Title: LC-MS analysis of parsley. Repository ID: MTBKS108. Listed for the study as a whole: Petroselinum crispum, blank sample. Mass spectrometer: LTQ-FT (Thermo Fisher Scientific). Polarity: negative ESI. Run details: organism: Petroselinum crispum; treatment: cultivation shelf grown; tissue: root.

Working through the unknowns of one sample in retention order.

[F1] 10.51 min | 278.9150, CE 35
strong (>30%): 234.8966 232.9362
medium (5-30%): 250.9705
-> Likely inorganic or metal-containing ion.

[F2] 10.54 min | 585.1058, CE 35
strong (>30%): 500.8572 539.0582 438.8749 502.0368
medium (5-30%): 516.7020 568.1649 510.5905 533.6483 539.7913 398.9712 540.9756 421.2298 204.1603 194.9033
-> Likely inorganic or metal-containing ion.

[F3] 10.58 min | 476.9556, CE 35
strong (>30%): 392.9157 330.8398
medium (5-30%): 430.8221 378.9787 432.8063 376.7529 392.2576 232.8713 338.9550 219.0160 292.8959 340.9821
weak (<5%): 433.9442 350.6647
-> Likely inorganic or metal-containing ion.

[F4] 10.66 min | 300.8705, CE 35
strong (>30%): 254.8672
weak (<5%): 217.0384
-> Best ion formula, uncertain: C6H7Br2O4-.
Peaks: 254.8672 = C5H5Br2O2- loss of CH2O2

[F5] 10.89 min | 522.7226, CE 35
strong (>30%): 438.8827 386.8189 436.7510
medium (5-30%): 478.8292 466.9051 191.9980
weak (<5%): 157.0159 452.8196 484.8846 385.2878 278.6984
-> Likely inorganic or metal-containing ion.

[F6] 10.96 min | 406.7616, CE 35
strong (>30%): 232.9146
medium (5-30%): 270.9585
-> Likely inorganic or metal-containing ion.

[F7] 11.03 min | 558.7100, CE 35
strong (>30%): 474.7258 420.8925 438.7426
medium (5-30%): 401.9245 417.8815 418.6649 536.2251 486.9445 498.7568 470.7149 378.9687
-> Likely inorganic or metal-containing ion.

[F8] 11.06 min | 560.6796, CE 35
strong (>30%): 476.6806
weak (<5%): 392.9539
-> Likely inorganic or metal-containing ion. The spectrum may be mixed.

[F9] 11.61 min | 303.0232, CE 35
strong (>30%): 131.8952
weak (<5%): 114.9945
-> Likely inorganic or metal-containing ion.

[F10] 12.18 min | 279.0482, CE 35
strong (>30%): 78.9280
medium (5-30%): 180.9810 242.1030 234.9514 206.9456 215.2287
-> Likely inorganic or metal-containing ion.

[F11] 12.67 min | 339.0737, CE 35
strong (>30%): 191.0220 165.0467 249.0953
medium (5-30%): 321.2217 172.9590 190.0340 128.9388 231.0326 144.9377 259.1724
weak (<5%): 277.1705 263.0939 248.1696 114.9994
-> No confident formula. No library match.

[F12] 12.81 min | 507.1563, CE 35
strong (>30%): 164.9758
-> [M-H]- of C23H24N8O4S; a weak lead is COc1ccc(-c2nc(N3CCOCC3)c3sc(CN(C)c4ncc(C(=O)NO)cn4)cc3n2)cn1 or something close to it.
Structure candidates for C23H24N8O4S [M-H]-, most likely first: 32% COc1ccc(-c2nc(N3CCOCC3)c3sc(CN(C)c4ncc(C(=O)NO)cn4)cc3n2)cn1; 68% not listed

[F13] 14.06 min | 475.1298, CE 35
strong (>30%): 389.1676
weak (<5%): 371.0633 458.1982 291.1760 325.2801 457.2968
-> Candidate ion formulas, none certain: C27H21F2N2O2S- (54% of fragment height); C24H22F3N2O3S- (54% of fragment height). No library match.

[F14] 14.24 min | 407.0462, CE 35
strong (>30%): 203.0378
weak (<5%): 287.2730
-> Candidate ion formulas, none certain: C15H19O9S2- (63% of fragment height). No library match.

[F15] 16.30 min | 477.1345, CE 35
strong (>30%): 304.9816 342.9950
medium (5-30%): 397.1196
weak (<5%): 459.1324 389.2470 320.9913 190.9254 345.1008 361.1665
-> No confident formula. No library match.
